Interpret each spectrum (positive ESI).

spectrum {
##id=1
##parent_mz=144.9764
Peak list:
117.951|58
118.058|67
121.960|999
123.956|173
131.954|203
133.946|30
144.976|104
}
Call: Likely inorganic or metal-containing ion. Confidence 0.80. Eluted at 8.5 min.

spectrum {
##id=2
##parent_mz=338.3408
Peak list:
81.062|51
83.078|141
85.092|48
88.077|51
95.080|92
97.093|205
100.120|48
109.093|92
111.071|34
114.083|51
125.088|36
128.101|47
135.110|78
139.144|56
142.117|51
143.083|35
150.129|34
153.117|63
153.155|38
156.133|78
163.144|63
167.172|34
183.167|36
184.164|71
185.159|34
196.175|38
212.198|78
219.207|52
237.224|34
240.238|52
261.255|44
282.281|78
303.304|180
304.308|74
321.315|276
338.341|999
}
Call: Best ion formula, uncertain: C22H44NO+. Eluted at 7.8 min.

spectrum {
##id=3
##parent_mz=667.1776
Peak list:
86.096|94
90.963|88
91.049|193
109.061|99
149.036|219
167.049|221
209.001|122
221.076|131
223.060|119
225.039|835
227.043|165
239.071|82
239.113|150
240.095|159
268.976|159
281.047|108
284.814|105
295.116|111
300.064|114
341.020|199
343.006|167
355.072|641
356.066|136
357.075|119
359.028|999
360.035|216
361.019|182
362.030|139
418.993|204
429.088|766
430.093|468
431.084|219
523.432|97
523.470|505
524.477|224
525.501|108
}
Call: Likely siloxane background ion. A better scan would help confirm this. Confidence 0.93. Eluted at 7.9 min.

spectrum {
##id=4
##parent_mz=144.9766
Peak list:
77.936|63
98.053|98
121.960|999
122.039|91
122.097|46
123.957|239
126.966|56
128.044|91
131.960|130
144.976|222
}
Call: Likely inorganic or metal-containing ion. Confidence 0.80. Eluted at 8.5 min.

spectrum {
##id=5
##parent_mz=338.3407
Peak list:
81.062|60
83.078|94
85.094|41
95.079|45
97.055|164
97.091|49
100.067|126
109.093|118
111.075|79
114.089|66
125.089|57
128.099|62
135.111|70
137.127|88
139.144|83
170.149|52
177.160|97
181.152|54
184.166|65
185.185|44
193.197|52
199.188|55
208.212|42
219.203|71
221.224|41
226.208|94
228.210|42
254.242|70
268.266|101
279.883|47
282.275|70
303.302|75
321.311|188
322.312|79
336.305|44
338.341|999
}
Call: Best ion formula, uncertain: C22H44NO+. Eluted at 7.8 min.

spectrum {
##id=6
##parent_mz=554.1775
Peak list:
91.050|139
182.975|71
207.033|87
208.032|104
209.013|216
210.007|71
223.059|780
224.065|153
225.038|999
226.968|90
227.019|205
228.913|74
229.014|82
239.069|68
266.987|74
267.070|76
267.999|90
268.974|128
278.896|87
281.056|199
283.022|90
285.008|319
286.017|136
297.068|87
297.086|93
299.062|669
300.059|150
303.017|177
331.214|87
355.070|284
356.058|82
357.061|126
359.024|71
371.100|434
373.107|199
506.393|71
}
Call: Likely siloxane background ion. A better scan would help confirm this. Confidence 0.93. Eluted at 6.7 min.

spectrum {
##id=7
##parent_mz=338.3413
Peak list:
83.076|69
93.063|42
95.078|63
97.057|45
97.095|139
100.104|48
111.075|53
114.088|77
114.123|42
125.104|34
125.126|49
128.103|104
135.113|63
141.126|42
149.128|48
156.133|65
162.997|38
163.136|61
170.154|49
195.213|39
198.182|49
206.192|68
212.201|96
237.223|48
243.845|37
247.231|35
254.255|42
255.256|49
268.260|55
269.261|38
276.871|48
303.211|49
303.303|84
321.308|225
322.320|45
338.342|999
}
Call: Best ion formula, uncertain: C22H44NO+. Eluted at 7.7 min.

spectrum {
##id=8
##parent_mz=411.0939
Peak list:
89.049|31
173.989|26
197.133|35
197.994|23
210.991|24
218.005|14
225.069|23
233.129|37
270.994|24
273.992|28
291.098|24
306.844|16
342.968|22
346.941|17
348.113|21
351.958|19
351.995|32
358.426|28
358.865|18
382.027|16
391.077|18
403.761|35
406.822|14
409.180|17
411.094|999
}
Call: Best ion formula, uncertain: C20H15F3N2NaO3+. Another ion of the same compound would help confirm this. Eluted at 5.1 min.

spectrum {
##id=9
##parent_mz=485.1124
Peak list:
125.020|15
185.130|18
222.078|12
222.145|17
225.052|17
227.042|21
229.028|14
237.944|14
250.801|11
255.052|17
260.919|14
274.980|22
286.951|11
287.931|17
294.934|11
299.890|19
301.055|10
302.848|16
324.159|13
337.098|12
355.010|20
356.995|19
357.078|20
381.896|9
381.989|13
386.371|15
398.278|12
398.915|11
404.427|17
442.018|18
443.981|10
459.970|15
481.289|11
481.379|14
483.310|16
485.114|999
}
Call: Best ion formula, uncertain: C23H21F3N2NaO3S+. Another ion of the same compound would help confirm this. Eluted at 6.0 min.

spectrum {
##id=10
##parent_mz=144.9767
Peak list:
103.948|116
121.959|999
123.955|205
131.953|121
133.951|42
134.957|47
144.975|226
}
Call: Likely inorganic or metal-containing ion. Confidence 0.80. Eluted at 8.5 min.

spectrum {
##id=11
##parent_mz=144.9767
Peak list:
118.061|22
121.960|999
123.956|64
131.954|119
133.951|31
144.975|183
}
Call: Likely inorganic or metal-containing ion. Confidence 0.80. Eluted at 9.0 min.

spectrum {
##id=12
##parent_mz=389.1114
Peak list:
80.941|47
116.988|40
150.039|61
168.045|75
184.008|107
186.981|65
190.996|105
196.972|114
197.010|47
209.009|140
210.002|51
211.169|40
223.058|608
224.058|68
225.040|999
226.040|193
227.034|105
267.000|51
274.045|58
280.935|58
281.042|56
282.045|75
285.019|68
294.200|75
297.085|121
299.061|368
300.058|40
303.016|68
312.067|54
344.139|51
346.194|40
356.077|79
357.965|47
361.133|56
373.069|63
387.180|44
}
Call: Best ion formula, uncertain: C20H16F3N2O3+. Confidence 0.72. Eluted at 5.1 min.
Peak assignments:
190.996 = C7H2F3O3+ (C13H14N2 lost)
223.058 = C9H10F3O3+ (C11H6N2 lost)

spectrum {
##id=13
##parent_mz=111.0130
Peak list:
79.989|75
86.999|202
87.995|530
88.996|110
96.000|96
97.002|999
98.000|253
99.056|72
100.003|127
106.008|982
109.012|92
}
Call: No confident formula. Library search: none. Eluted at 6.2 min.

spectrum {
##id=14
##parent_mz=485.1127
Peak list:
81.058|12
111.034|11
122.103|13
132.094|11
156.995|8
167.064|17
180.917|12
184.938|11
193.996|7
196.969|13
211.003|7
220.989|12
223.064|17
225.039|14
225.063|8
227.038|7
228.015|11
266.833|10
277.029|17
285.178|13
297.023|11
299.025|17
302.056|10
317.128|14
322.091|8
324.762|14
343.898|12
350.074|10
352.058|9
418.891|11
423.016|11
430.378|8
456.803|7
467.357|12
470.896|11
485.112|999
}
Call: Best ion formula, uncertain: C23H21F3N2NaO3S+. Another ion of the same compound would help confirm this. Confidence 0.74. Eluted at 5.9 min.
Peak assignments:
111.034 = C5H4FN2+
156.995 = C6H5O3S+
297.023 = C14H5F3N2NaO+ (C9H16O2S lost)
485.112 = C23H21F3N2NaO3S+ (precursor)

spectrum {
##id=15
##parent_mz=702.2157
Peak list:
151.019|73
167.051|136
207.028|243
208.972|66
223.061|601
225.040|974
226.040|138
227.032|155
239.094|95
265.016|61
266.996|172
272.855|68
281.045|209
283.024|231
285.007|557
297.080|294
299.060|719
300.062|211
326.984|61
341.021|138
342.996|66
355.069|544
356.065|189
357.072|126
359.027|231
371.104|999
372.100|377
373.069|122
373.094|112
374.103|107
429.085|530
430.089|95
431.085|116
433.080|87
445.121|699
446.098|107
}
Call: Likely siloxane background ion. A better scan would help confirm this. Confidence 0.93. Eluted at 7.9 min.

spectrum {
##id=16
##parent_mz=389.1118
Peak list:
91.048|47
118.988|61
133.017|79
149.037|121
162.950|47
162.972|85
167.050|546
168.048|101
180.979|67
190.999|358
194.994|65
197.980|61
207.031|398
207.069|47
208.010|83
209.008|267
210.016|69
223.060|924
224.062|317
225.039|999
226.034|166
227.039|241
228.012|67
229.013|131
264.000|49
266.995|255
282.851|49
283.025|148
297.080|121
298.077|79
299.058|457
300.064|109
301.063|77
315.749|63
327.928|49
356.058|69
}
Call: Best ion formula, uncertain: C20H16F3N2O3+. A better scan would help confirm this. Confidence 0.83. Eluted at 5.1 min.
Peak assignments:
118.988 = C2FN2O3+
168.048 = C8H6F2N2+•
223.060 = C12H8F3N+•
227.039 = C13H5F2N2+ (C7H11FO3 lost)
297.080 = C20H10FN2+ (H6F2O3 lost)

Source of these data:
Species named by the depositors: Homo sapiens
Acquired on: maXis
Study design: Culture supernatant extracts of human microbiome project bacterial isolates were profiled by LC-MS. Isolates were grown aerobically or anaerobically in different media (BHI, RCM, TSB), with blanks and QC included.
Strain: Escherichia coli MS 124-1
Extract: SPE, 100% methanol elution
Medium: tryptic soy broth
Method: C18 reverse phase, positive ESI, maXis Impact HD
Material: culture supernatant
Setting: aerobic
Study: HMP cultures full set
